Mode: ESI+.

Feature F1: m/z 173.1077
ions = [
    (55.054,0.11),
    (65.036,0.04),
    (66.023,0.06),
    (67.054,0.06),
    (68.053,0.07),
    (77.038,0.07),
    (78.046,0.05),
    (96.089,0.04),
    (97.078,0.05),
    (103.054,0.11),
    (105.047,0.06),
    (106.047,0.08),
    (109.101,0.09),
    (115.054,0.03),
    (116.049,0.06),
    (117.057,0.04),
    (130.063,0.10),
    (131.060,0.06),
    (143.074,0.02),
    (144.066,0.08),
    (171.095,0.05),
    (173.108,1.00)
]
Best ion formula, uncertain: C11H13N2+. Eluted at 19.3 min.

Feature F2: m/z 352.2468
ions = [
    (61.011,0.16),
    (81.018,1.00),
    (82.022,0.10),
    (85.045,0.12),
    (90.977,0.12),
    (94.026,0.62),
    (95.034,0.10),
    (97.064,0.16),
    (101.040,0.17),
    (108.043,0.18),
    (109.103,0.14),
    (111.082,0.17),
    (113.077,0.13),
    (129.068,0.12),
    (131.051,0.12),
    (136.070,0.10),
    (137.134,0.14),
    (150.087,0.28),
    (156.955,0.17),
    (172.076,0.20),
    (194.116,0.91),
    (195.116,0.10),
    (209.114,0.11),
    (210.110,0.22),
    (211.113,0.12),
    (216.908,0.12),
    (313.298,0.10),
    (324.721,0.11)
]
C18H35NNaO4+; most likely C18H35NO4 as [M+Na]+. No structure assigned. This scan alone may not settle the call. Eluted at 19.1 min.
Assigned peaks: 81.018 CH5O4+ | 94.026 C3H5NNaO+ | 95.034 C2H7O4+ | 97.064 C6H9O+ | 108.043 C4H7NNaO+ | 194.116 C9H17NNaO2+ | 210.110 C9H17NNaO3+
Structure candidates for C18H35NO4 [M+Na]+, most likely first: 0.14 CCCCCCCCC1OOC(CCCCCCCC(N)=O)O1 (in silico) | 0.86 something else

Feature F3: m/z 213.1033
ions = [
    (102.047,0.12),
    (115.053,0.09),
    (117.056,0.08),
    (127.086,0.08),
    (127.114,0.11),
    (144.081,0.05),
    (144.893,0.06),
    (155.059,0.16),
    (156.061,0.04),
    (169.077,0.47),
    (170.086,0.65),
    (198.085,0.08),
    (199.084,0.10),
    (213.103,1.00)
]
Ion formula C13H13N2O+; adduct and structure open. This scan alone may not settle the call. Eluted at 19.1 min.

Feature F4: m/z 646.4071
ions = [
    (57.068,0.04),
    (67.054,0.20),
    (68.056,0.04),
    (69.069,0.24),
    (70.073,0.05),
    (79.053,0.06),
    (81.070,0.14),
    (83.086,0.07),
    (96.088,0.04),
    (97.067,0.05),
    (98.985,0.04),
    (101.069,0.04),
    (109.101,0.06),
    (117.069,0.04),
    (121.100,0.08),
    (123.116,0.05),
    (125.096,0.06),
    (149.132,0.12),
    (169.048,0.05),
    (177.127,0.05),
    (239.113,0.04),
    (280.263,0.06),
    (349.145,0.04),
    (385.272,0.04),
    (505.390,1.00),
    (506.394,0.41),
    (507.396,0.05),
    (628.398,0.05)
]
Formula candidates: C35H56N3O8+ (71% of fragment height). If right, neutral C35H55N3O8, [M+H]+. Assuming C35H56N3O8+: peaks explained: 628.398 C35H54N3O7+, 505.390 C31H53O5+, 280.263 C18H34NO+, 177.127 C12H17O+, 149.132 C11H17+, 125.096 C8H13O+, 121.100 C9H13+, 109.101 C8H13+, 83.086 C6H11+, 81.070 C6H9+, 67.054 C5H7+. Eluted at 19.2 min.

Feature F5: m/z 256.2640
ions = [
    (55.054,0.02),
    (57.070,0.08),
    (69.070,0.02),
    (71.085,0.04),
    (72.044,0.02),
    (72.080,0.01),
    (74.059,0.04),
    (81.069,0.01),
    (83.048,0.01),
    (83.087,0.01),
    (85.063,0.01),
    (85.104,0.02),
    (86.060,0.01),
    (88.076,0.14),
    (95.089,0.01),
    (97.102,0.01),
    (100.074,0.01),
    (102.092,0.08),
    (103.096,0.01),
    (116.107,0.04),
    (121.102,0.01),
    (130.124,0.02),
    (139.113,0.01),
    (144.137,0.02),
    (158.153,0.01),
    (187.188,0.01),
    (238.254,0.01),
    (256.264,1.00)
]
[M+H]+ of C16H33NO; probably Palmitamide, CCCCCCCCCCCCCCCC(N)=O or a near isomer. Likely class: Fatty Acyls. Eluted at 19.1 min.
Assigned peaks: 55.054 C4H7+ | 57.070 C4H9+ | 69.070 C5H9+ | 71.085 C5H11+ | 72.044 C3H6NO+ | 72.080 C4H10N+ | 74.059 C3H8NO+ | 81.069 C6H9+ | 86.060 C4H8NO+ | 88.076 C4H10NO+ | 97.102 C7H13+ | 102.092 C5H12NO+ | 116.107 C6H14NO+ | 121.102 C9H13+ | 130.124 C7H16NO+ | 158.153 C9H20NO+ loss of C7H14 | 238.254 C16H32N+ loss of H2O | 256.264 C16H34NO+ precursor
Structure candidates for C16H33NO [M+H]+, most likely first: 0.86 Palmitamide, CCCCCCCCCCCCCCCC(N)=O | 0.14 something else

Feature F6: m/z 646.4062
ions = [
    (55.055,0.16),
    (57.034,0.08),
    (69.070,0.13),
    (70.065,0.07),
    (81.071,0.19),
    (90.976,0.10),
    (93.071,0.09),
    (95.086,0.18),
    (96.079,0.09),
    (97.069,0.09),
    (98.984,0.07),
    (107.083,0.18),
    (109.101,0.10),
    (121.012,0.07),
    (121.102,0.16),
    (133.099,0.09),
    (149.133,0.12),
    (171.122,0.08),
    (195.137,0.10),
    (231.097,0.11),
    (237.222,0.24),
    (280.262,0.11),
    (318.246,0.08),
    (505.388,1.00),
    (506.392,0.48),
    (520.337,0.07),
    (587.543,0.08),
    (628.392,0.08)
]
Best ion formula, uncertain: C35H56N3O8+. Eluted at 19.3 min.
Assigned peaks: 55.055 C4H7+ | 57.034 C3H5O+ | 69.070 C5H9+ | 70.065 C4H8N+ | 81.071 C6H9+ | 93.071 C7H9+ | 95.086 C7H11+ | 109.101 C8H13+ | 121.012 C3H5O5+ | 121.102 C9H13+ | 149.133 C11H17+ | 231.097 C9H15N2O5+ | 237.222 C16H29O+ | 505.388 C31H53O5+ | 520.337 C28H46N3O6+

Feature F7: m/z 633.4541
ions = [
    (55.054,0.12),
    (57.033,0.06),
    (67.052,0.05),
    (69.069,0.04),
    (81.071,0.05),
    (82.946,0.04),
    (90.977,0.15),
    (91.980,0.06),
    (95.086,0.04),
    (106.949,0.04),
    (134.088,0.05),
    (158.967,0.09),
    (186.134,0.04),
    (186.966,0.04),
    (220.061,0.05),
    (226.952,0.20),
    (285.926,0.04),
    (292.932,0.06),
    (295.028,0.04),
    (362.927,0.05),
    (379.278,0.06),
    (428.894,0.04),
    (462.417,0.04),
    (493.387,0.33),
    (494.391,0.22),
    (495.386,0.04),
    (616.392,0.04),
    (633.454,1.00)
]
By mass alone: 95.086 C7H11+, 55.054 C4H7+. Eluted at 19.2 min.

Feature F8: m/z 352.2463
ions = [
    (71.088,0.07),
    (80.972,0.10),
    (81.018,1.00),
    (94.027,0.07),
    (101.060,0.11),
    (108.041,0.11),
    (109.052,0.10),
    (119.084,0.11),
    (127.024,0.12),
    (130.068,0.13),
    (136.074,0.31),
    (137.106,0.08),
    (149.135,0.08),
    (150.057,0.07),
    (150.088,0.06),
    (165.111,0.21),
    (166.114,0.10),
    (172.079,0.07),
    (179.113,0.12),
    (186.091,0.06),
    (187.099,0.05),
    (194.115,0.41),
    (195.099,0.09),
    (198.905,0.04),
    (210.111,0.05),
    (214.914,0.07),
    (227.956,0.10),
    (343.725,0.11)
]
C18H35NNaO4+; most likely C18H35NO4 as [M+Na]+. No structure assigned. This scan alone may not settle the call. Eluted at 19.1 min.
Assigned peaks: 81.018 CH5O4+ | 94.027 C3H5NNaO+ | 101.060 C5H9O2+ | 109.052 C6H7NO+• | 136.074 C6H11NNaO+ | 165.111 C7H17O4+ | 194.115 C9H17NNaO2+ | 195.099 C9H16NaO3+
Structure candidates for C18H35NO4 [M+Na]+, most likely first: 0.14 CCCCCCCCC1OOC(CCCCCCCC(N)=O)O1 (in silico) | 0.86 something else

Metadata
Species: Pseudomonas aeruginosa
MS platform: timsTOF Pro
Material: bacterial cell pellet
Time: grown to OD600 about 2
Strain: isolate F2059
Method: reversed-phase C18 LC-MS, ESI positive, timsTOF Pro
Extract: methanol
Medium: LB medium
Project: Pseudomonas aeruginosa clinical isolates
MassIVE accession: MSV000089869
